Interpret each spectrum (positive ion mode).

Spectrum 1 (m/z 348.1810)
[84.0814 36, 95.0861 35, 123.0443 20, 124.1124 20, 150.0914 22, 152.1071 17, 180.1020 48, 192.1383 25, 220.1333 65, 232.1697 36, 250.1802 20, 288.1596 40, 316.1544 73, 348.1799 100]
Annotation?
Tentative composition C19H26NO5+. CE 27.5.
Peaks:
- 84.0814 C5H10N+
- 95.0861 C7H11+
- 123.0443 C7H7O2+
- 124.1124 C8H14N+
- 150.0914 C9H12NO+
- 152.1071 C9H14NO+
- 180.1020 C10H14NO2+
- 192.1383 C12H18NO+
- 220.1333 C13H18NO2+
- 232.1697 C15H22NO+
- 250.1802 C15H24NO2+ (loss of C4H2O3)
- 288.1596 C17H22NO3+ (loss of C2H4O2)
- 316.1544 C18H22NO4+ (loss of CH4O)
- 348.1799 C19H26NO5+ (precursor)

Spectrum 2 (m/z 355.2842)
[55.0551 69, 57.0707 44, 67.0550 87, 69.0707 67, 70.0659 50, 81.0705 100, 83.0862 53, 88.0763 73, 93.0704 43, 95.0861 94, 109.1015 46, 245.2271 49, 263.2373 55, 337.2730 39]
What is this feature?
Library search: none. No confident formula. Neutral losses: H2O to 337.2730. By mass alone: 109.1015 C8H13+, 95.0861 C7H11+, 93.0704 C7H9+, 88.0763 C4H10NO+. CE 27.5.

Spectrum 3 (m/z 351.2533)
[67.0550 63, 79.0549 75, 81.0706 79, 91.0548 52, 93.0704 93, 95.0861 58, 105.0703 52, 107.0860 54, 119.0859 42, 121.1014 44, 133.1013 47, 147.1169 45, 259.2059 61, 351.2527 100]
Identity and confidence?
C21H35O4+; most likely C21H34O4 as [M+H]+. No structure assigned. CE 27.5.
Peaks:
- 67.0550 C5H7+
- 79.0549 C6H7+
- 81.0706 C6H9+
- 91.0548 C7H7+
- 93.0704 C7H9+
- 95.0861 C7H11+
- 105.0703 C8H9+
- 107.0860 C8H11+
- 119.0859 C9H11+
- 121.1014 C9H13+
- 133.1013 C10H13+
- 147.1169 C11H15+
- 259.2059 C18H27O+ (loss of C3H8O3)
- 351.2527 C21H35O4+ (precursor)

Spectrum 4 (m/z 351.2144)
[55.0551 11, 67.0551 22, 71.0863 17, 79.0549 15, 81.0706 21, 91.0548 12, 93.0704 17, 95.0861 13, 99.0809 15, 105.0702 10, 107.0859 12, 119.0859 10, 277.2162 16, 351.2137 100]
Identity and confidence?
Tentative composition C18H32NaO5+. The call may need more than this one scan. CE 27.5.
Peaks:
- 55.0551 C4H7+
- 67.0551 C5H7+
- 71.0863 C5H11+
- 79.0549 C6H7+
- 81.0706 C6H9+
- 91.0548 C7H7+
- 93.0704 C7H9+
- 95.0861 C7H11+
- 99.0809 C6H11O+
- 105.0702 C8H9+
- 107.0859 C8H11+
- 119.0859 C9H11+
- 277.2162 C18H29O2+ (loss of H3NaO3)
- 351.2137 C18H32NaO5+ (precursor)

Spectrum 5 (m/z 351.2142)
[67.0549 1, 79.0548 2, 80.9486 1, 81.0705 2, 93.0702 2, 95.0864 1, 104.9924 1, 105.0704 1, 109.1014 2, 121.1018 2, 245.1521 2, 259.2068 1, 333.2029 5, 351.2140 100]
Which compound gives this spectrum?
Tentative composition C18H32NaO5+. CE 27.5.
Peaks:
- 67.0549 C5H7+
- 79.0548 C6H7+
- 81.0705 C6H9+
- 93.0702 C7H9+
- 95.0864 C7H11+
- 105.0704 C8H9+
- 109.1014 C8H13+
- 121.1018 C9H13+
- 245.1521 C14H22NaO2+
- 333.2029 C18H30NaO4+ (loss of H2O)
- 351.2140 C18H32NaO5+ (precursor)
Chance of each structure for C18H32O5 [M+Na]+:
- 0.11 CCCCCC1CCCCCC(O)CC(O)C(O)C=CC(=O)O1
- 0.89 not listed

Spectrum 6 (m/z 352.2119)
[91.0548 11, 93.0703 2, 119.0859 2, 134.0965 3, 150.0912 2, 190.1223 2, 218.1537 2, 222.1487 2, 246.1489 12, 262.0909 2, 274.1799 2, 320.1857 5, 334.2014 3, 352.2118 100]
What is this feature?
[M+H]+ of C19H29NO5; best candidate, uncertain: Stemonidine, COC1CCCN2C(C3CC(C)C(=O)O3)CCC2C12CC(C)C(=O)O2. CE 27.5.
Peaks:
- 91.0548 C7H7+
- 93.0703 C7H9+
- 119.0859 C9H11+
- 134.0965 C9H12N+
- 150.0912 C9H12NO+
- 190.1223 C12H16NO+
- 218.1537 C14H20NO+
- 222.1487 C13H20NO2+
- 246.1489 C15H20NO2+
- 274.1799 C17H24NO2+ (loss of C2H6O3)
- 320.1857 C18H26NO4+ (loss of CH4O)
- 334.2014 C19H28NO4+ (loss of H2O)
- 352.2118 C19H30NO5+ (precursor)
Chance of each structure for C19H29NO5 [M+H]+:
- 0.63 Stemonidine, COC1CCCN2C(C3CC(C)C(=O)O3)CCC2C12CC(C)C(=O)O2
- 0.03 CC1CC(C)(C2CCC3N2CCCCC32OC(=O)C(C)C2O)OC1=O
- 0.03 CC1CC(C2CCC3N2CCCC(CO)C32CC(C)C(=O)O2)OC1=O
- 0.31 not listed

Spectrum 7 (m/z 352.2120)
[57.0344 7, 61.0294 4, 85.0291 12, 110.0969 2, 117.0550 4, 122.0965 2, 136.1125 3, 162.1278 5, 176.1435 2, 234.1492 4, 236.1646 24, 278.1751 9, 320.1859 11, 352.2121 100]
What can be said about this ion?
C19H30NO5+; most likely C19H29NO5 as [M+H]+. No structure assigned. CE 27.5.
Peaks:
- 57.0344 C3H5O+
- 61.0294 C2H5O2+
- 85.0291 C4H5O2+
- 110.0969 C7H12N+
- 117.0550 C5H9O3+
- 122.0965 C8H12N+
- 136.1125 C9H14N+
- 162.1278 C11H16N+
- 176.1435 C12H18N+
- 234.1492 C14H20NO2+
- 236.1646 C14H22NO2+
- 278.1751 C16H24NO3+ (loss of C3H6O2)
- 320.1859 C18H26NO4+ (loss of CH4O)
- 352.2121 C19H30NO5+ (precursor)
Chance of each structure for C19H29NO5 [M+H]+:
- 0.10 Stemonidine, COC1CCCN2C(C3CC(C)C(=O)O3)CCC2C12CC(C)C(=O)O2
- 0.90 not listed

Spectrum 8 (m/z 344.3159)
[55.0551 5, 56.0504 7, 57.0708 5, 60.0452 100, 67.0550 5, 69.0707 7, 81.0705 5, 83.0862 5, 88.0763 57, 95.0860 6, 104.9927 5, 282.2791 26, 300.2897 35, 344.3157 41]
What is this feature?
C20H42NO3+; most likely C20H41NO3 as [M+H]+. No structure assigned. CE 27.5.
Peaks:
- 55.0551 C4H7+
- 56.0504 C3H6N+
- 57.0708 C4H9+
- 60.0452 C2H6NO+
- 67.0550 C5H7+
- 69.0707 C5H9+
- 81.0705 C6H9+
- 83.0862 C6H11+
- 88.0763 C4H10NO+
- 95.0860 C7H11+
- 282.2791 C18H36NO+ (loss of C2H6O2)
- 300.2897 C18H38NO2+ (loss of C2H4O)
- 344.3157 C20H42NO3+ (precursor)
Chance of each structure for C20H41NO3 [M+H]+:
- 0.39 4-(hydroxymethyl)-2-methyl-6-tetradecyl-1,3-oxazinan-5-ol, CCCCCCCCCCCCCCC1OC(C)NC(CO)C1O
- 0.61 not listed

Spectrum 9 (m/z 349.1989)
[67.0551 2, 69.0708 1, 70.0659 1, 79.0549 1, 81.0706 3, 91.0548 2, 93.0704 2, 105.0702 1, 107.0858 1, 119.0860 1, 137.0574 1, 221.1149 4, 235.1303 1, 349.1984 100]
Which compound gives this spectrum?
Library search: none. No confident formula. By mass alone: 119.0860 C9H11+, 107.0858 C8H11+, 105.0702 C8H9+, 93.0704 C7H9+, 91.0548 C7H7+. CE 27.5.

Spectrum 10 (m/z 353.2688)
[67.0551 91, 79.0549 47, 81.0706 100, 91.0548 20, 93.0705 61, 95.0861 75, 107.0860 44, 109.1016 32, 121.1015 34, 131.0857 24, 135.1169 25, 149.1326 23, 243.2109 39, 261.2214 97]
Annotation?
A weak lead: MG 18:3, C21H36O4, [M+H]+. CE 27.5.
Peaks:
- 67.0551 C5H7+
- 79.0549 C6H7+
- 81.0706 C6H9+
- 91.0548 C7H7+
- 93.0705 C7H9+
- 95.0861 C7H11+
- 107.0860 C8H11+
- 109.1016 C8H13+
- 121.1015 C9H13+
- 131.0857 C10H11+
- 135.1169 C10H15+
- 149.1326 C11H17+
- 243.2109 C18H27+
- 261.2214 C18H29O+ (loss of C3H8O3)

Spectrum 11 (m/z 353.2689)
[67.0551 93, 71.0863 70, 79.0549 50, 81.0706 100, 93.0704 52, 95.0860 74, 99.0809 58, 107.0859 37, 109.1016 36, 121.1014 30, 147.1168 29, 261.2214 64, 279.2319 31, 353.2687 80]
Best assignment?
A weak lead: MG 18:3, C21H36O4, [M+H]+. CE 27.5.
Peaks:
- 67.0551 C5H7+
- 71.0863 C5H11+
- 79.0549 C6H7+
- 81.0706 C6H9+
- 93.0704 C7H9+
- 95.0860 C7H11+
- 99.0809 C6H11O+
- 107.0859 C8H11+
- 109.1016 C8H13+
- 121.1014 C9H13+
- 147.1168 C11H15+
- 261.2214 C18H29O+ (loss of C3H8O3)
- 279.2319 C18H31O2+ (loss of C3H6O2)
- 353.2687 C21H37O4+ (precursor)

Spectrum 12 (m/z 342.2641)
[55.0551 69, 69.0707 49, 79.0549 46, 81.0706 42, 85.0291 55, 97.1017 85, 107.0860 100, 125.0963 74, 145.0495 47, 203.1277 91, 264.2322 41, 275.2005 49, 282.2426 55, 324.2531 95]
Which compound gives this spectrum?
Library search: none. Formula candidates: C19H36NO4+ (59% of fragment height). The first would be C19H35NO4 as [M+H]+. If C19H36NO4+: fragments: 324.2531 C19H34NO3+, 282.2426 C17H32NO2+, 275.2005 C18H27O2+, 264.2322 C17H30NO+, 203.1277 C10H19O4+, 145.0495 C6H9O4+, 125.0963 C8H13O+, 107.0860 C8H11+, 97.1017 C7H13+, 85.0291 C4H5O2+, 81.0706 C6H9+, 79.0549 C6H7+, 69.0707 C5H9+, 55.0551 C4H7+. Neutral losses: H2O to 324.2531, C2H4O2 to 282.2426. CE 27.5.

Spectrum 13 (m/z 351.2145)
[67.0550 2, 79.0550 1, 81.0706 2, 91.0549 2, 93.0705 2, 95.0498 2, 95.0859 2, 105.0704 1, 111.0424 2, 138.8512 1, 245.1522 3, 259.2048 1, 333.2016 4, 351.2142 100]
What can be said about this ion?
Tentative composition C18H32NaO5+. CE 27.5.
Peaks:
- 67.0550 C5H7+
- 79.0550 C6H7+
- 81.0706 C6H9+
- 91.0549 C7H7+
- 93.0705 C7H9+
- 95.0498 C6H7O+
- 95.0859 C7H11+
- 105.0704 C8H9+
- 111.0424 C4H8NaO2+
- 245.1522 C14H22NaO2+
- 259.2048 C18H27O+ (loss of H5NaO4)
- 351.2142 C18H32NaO5+ (precursor)

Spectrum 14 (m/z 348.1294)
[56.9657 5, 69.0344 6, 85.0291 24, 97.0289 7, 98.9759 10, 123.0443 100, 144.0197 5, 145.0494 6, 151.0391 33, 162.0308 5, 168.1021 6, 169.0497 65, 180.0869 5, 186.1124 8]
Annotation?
Tentatively O=C(O)Cc1ccc(O)cc1OC1OC(CO)C(O)C(O)C1O or a related isomer (C14H18O9, [M+NH4]+). Likely class: Organooxygen compounds. CE 27.5.
Peaks:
- 69.0344 C4H5O+
- 85.0291 C4H5O2+
- 97.0289 C5H5O2+
- 123.0443 C7H7O2+
- 145.0494 C6H9O4+
- 151.0391 C8H7O3+
- 168.1021 C9H14NO2+
- 169.0497 C8H9O4+
- 180.0869 C6H14NO5+
- 186.1124 C9H16NO3+
Chance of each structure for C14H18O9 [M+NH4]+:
- 0.44 O=C(O)Cc1ccc(O)cc1OC1OC(CO)C(O)C(O)C1O
- 0.17 Phenylacetic acid + 2O, O-Hex, O=C(O)Cc1cc(O)ccc1OC1OC(CO)C(O)C(O)C1O
- 0.05 O=C(O)Cc1ccc(O)c(OC2OC(CO)C(O)C(O)C2O)c1
- 0.34 not listed

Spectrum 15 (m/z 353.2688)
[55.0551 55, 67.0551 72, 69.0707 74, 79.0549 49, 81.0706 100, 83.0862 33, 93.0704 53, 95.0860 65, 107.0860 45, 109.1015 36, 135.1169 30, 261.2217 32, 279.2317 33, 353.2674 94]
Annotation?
A weak lead: MG 18:2;O, C21H38O5, [M+H-H2O]+. CE 27.5.
Peaks:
- 55.0551 C4H7+
- 67.0551 C5H7+
- 69.0707 C5H9+
- 79.0549 C6H7+
- 81.0706 C6H9+
- 83.0862 C6H11+
- 93.0704 C7H9+
- 95.0860 C7H11+
- 107.0860 C8H11+
- 109.1015 C8H13+
- 135.1169 C10H15+
- 261.2217 C18H29O+ (loss of C3H8O3)
- 279.2317 C18H31O2+ (loss of C3H6O2)
- 353.2674 C21H37O4+ (precursor)

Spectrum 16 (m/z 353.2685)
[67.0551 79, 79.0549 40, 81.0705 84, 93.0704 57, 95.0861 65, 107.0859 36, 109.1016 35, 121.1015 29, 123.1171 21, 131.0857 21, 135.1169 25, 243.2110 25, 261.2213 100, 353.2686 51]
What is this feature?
A weak lead: MG 18:3, C21H36O4, [M+H]+. CE 27.5.
Peaks:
- 67.0551 C5H7+
- 79.0549 C6H7+
- 81.0705 C6H9+
- 93.0704 C7H9+
- 95.0861 C7H11+
- 107.0859 C8H11+
- 109.1016 C8H13+
- 121.1015 C9H13+
- 123.1171 C9H15+
- 131.0857 C10H11+
- 135.1169 C10H15+
- 243.2110 C18H27+
- 261.2213 C18H29O+ (loss of C3H8O3)
- 353.2686 C21H37O4+ (precursor)

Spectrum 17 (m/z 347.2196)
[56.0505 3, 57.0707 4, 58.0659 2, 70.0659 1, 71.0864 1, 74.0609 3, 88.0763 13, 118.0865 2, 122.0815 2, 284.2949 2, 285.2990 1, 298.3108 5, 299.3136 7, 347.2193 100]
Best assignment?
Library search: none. No confident formula. By mass alone: 122.0815 C4H12NO3+, 118.0865 C5H12NO2+, 88.0763 C4H10NO+. CE 27.5.

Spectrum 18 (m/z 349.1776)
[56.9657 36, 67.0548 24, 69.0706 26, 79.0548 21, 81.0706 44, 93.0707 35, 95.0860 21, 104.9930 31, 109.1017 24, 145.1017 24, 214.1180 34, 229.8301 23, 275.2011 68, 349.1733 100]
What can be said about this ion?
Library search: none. No confident formula. By mass alone: 145.1017 C11H13+, 109.1017 C8H13+, 95.0860 C7H11+, 79.0548 C6H7+, 67.0548 C5H7+. CE 27.5.

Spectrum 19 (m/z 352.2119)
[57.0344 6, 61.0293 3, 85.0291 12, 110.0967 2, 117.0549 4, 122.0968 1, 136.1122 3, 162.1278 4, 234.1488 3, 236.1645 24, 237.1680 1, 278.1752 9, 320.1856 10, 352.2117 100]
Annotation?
C19H30NO5+; most likely C19H29NO5 as [M+H]+. No structure assigned. CE 27.5.
Peaks:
- 57.0344 C3H5O+
- 61.0293 C2H5O2+
- 85.0291 C4H5O2+
- 110.0967 C7H12N+
- 117.0549 C5H9O3+
- 122.0968 C8H12N+
- 136.1122 C9H14N+
- 162.1278 C11H16N+
- 234.1488 C14H20NO2+
- 236.1645 C14H22NO2+
- 278.1752 C16H24NO3+ (loss of C3H6O2)
- 320.1856 C18H26NO4+ (loss of CH4O)
- 352.2117 C19H30NO5+ (precursor)
Chance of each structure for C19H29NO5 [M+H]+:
- 0.10 Stemonidine, COC1CCCN2C(C3CC(C)C(=O)O3)CCC2C12CC(C)C(=O)O2
- 0.90 not listed

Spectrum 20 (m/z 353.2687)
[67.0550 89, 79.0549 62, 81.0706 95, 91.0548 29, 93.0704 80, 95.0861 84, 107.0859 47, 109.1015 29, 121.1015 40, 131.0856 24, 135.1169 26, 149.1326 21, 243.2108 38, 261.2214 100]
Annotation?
A weak lead: MG 18:3, C21H36O4, [M+H]+. CE 27.5.
Peaks:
- 67.0550 C5H7+
- 79.0549 C6H7+
- 81.0706 C6H9+
- 91.0548 C7H7+
- 93.0704 C7H9+
- 95.0861 C7H11+
- 107.0859 C8H11+
- 109.1015 C8H13+
- 121.1015 C9H13+
- 131.0856 C10H11+
- 135.1169 C10H15+
- 149.1326 C11H17+
- 243.2108 C18H27+
- 261.2214 C18H29O+ (loss of C3H8O3)

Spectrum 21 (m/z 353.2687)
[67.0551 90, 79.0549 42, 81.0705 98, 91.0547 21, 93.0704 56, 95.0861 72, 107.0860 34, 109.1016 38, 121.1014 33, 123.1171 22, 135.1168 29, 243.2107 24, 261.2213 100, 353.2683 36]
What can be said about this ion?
A weak lead: MG 18:3, C21H36O4, [M+H]+. CE 27.5.
Peaks:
- 67.0551 C5H7+
- 79.0549 C6H7+
- 81.0705 C6H9+
- 91.0547 C7H7+
- 93.0704 C7H9+
- 95.0861 C7H11+
- 107.0860 C8H11+
- 109.1016 C8H13+
- 121.1014 C9H13+
- 123.1171 C9H15+
- 135.1168 C10H15+
- 243.2107 C18H27+
- 261.2213 C18H29O+ (loss of C3H8O3)
- 353.2683 C21H37O4+ (precursor)

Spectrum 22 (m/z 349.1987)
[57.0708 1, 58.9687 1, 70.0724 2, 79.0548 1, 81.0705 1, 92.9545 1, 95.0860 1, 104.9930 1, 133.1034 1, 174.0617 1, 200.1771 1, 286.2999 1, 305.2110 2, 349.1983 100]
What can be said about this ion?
Tentative composition C18H30NaO5+. The call may need more than this one scan. CE 27.5.

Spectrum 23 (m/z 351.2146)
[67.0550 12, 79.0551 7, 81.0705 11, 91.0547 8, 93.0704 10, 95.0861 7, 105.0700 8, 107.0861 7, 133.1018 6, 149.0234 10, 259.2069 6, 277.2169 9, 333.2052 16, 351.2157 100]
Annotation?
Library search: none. No confident formula. Neutral losses: H2O to 333.2052. By mass alone: 133.1018 C10H13+, 107.0861 C8H11+, 105.0700 C8H9+, 95.0861 C7H11+, 93.0704 C7H9+, 91.0547 C7H7+. CE 27.5.

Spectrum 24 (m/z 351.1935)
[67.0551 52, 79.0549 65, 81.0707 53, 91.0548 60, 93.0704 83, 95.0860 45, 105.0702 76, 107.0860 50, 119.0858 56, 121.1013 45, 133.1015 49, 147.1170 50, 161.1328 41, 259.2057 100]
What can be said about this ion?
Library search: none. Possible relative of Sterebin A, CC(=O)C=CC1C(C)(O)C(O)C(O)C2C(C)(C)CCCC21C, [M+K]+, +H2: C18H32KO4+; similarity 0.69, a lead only. Formula candidates: C21H28NaO3+ (80% of fragment height). By mass alone: 161.1328 C12H17+, 147.1170 C11H15+, 133.1015 C10H13+, 121.1013 C9H13+, 119.0858 C9H11+, 107.0860 C8H11+, 105.0702 C8H9+, 95.0860 C7H11+, 93.0704 C7H9+, 91.0548 C7H7+. CE 27.5.

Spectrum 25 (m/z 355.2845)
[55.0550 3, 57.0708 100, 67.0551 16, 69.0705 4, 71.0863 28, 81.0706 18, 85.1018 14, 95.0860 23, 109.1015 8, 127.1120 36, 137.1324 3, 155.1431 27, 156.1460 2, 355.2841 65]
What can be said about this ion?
The ion is C21H39O4+. Likely class: Glycerolipids. CE 27.5.
Peaks:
- 57.0708 C4H9+
- 67.0551 C5H7+
- 71.0863 C5H11+
- 81.0706 C6H9+
- 85.1018 C6H13+
- 95.0860 C7H11+
- 109.1015 C8H13+
- 127.1120 C8H15O+
- 155.1431 C10H19O+
- 355.2841 C21H39O4+ (precursor)

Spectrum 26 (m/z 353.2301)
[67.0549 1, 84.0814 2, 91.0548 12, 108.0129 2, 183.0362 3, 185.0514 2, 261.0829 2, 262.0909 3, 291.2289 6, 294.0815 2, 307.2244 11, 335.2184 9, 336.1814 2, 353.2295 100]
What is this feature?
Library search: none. No confident formula. Neutral losses: CH2O2 to 307.2244. By mass alone: 91.0548 C7H7+, 84.0814 C5H10N+. CE 27.5.

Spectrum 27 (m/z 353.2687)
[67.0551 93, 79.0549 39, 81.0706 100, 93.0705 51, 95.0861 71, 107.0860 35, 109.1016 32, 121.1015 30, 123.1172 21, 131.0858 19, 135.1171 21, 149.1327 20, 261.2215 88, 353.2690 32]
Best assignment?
A weak lead: MG 18:3, C21H36O4, [M+H]+. CE 27.5.
Peaks:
- 67.0551 C5H7+
- 79.0549 C6H7+
- 81.0706 C6H9+
- 93.0705 C7H9+
- 95.0861 C7H11+
- 107.0860 C8H11+
- 109.1016 C8H13+
- 121.1015 C9H13+
- 123.1172 C9H15+
- 131.0858 C10H11+
- 135.1171 C10H15+
- 149.1327 C11H17+
- 261.2215 C18H29O+ (loss of C3H8O3)
- 353.2690 C21H37O4+ (precursor)

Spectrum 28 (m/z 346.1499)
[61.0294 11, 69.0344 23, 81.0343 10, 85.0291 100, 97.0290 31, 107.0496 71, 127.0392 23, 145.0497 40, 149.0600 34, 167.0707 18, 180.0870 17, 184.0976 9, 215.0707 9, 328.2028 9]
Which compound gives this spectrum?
Tentatively O=C(O)CCc1ccc(OC2OC(CO)C(O)C(O)C2O)cc1 or a related isomer (C15H20O8, [M+NH4]+). Likely class: Organooxygen compounds. CE 27.5.
Peaks:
- 61.0294 C2H5O2+
- 69.0344 C4H5O+
- 81.0343 C5H5O+
- 85.0291 C4H5O2+
- 97.0290 C5H5O2+
- 107.0496 C7H7O+
- 127.0392 C6H7O3+
- 145.0497 C6H9O4+
- 149.0600 C9H9O2+
- 167.0707 C9H11O3+
- 180.0870 C6H14NO5+
- 184.0976 C9H14NO3+
- 215.0707 C13H11O3+
Chance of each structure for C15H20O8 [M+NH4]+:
- 0.62 O=C(O)CCc1ccc(OC2OC(CO)C(O)C(O)C2O)cc1
- 0.04 COC(=O)Cc1ccc(OC2OC(CO)C(O)C(O)C2O)cc1
- 0.34 not listed

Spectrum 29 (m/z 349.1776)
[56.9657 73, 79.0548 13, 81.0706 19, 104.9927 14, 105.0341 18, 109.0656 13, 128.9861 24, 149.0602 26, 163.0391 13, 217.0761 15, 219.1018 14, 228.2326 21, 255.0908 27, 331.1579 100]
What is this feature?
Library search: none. No confident formula. By mass alone: 79.0548 C6H7+. CE 27.5.

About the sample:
Species named by the depositors: Stemona japonica
Acquired on: Q Exactive
Project: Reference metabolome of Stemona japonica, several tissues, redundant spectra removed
